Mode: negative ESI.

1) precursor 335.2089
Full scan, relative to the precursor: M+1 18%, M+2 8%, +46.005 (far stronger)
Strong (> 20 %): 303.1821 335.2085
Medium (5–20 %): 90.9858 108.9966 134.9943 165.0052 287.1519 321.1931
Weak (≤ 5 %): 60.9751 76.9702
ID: Neutral losses: CH4O to 303.1821. Ranked ion formulas (unconfirmed): C16H31O7- (score 0.58, explains 36%). Under C16H31O7-: assigned ions: 321.1931 C15H29O7-, 303.1821 C15H27O6-, 165.0052 C4H5O7-, 134.9943 C3H3O6-. Elutes at 13.6 min. Energy setting: 40.

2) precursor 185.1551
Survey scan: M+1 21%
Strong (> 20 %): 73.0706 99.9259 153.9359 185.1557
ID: Tentative composition C11H21O2-. Elutes at 13.6 min. Energy setting: 40.

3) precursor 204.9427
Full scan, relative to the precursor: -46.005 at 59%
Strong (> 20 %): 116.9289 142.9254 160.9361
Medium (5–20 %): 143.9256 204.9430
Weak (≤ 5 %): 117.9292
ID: Reads as inorganic or metal-containing ion. Estimated probability 0.80. Elutes at 13.7 min. Energy setting: 40.

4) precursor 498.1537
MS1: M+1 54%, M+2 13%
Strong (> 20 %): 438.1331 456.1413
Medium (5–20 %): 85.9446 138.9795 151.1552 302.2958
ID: Neutral losses: C2H4O2 to 438.1331. Ranked ion formulas (unconfirmed): C24H24N3O9- (score 0.16, explains 53%). Elutes at 13.6 min. Energy setting: 40.

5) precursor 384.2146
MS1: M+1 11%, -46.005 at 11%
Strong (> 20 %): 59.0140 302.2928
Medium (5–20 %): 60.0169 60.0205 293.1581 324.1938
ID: Neutral losses: C2H4O2 to 324.1938. Elutes at 13.6 min. Energy setting: 40.

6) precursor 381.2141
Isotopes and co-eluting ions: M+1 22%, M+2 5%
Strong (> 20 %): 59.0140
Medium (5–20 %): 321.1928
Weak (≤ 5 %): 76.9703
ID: Neutral losses: C2H4O2 to 321.1928. Ranked ion formulas (unconfirmed): C17H33O9- (score 0.89, explains 84%); C18H37O4S2- (score 0.10, explains 100%). Under C17H33O9-: assigned ions: 321.1928 C15H29O7-, 59.0140 C2H3O2-. Elutes at 13.6 min. Energy setting: 40.

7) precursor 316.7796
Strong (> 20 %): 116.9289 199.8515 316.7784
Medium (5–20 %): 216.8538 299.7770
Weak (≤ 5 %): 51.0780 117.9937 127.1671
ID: Reads as inorganic or metal-containing ion. Estimated probability 0.80. Elutes at 13.7 min. Energy setting: 40.

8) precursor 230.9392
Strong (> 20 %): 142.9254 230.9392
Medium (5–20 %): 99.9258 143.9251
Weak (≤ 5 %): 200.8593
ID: Reads as inorganic or metal-containing ion. Estimated probability 0.80. Elutes at 13.6 min. Energy setting: 40.

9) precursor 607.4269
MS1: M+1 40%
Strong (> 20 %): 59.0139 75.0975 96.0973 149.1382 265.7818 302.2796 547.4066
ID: Neutral losses: C2H4O2 to 547.4066. Elutes at 13.6 min. Energy setting: 40.

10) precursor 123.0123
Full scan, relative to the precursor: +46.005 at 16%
Strong (> 20 %): 76.9702 [CHO2S- (C2H6O lost)] 90.9862 [C2H3O2S- (CH4O lost)] 108.9966 [C2H5O3S- (CH2 lost)]
Medium (5–20 %): 60.9749 [CHOS- (C2H6O2 lost)]
ID: Tentative composition C3H7O3S-. Estimated probability 0.63. Elutes at 13.6 min. Energy setting: 40.

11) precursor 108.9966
Strong (> 20 %): 76.9703 [CHO2S- (CH4O lost)] 94.9808 [CH3O3S- (CH2 lost)] 108.9964 [precursor]
Medium (5–20 %): 90.9858 [C2H3O2S- (H2O lost)]
ID: Ion C2H5O3S-, likely [M-H]- of C2H6O3S; structure open. A better scan would help confirm this. Estimated probability 0.78. Elutes at 13.6 min. Energy setting: 40.
Ranked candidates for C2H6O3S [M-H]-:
C=S(=O)(O)OC: 0.18
Methyl methanesulfonate, COS(C)(=O)=O: 0.03
none of these: 0.79

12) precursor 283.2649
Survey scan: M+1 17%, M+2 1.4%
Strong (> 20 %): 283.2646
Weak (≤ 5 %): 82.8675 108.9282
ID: Ion formula C18H35O2-; adduct and structure open. A better scan would help confirm this. Elutes at 13.6 min. Energy setting: 40.

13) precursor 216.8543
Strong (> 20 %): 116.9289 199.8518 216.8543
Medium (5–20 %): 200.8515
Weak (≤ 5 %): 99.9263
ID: Reads as inorganic or metal-containing ion. Estimated probability 0.80. Elutes at 13.6 min. Energy setting: 40.

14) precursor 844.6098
Strong (> 20 %): 281.2492 [C18H33O2-] 302.2848 436.4091 535.4678 720.4250 770.5652 789.7958
ID: Likely the lipid PS 40:1 (C46H88NO10P, [M-H]-). Estimated probability 0.81. Elutes at 13.7 min. Energy setting: 40.

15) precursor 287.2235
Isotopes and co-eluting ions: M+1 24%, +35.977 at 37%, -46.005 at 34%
Strong (> 20 %): 59.0140 [C2H3O2-] 142.9250 287.2234 [precursor]
Medium (5–20 %): 85.0303 [C4H5O2-]
ID: Tentative composition C16H31O4-. Estimated probability 0.79. Elutes at 13.7 min. Energy setting: 40.

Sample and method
Sample origin: Mus musculus
Mass spectrometer: Thermo Q Exactive HF hybrid Orbitrap
Material: anterior cingulate cortex
Strain: FVB129 (wild-type control for FMR1)
Genotype: wild type
Run details: chromatography: Reversed phase; Thermo Hypersil GOLD aQ (100 x 2.1mm,1.9um); sample source: Anterior Cingulate Cortex; treatment: WT
Project: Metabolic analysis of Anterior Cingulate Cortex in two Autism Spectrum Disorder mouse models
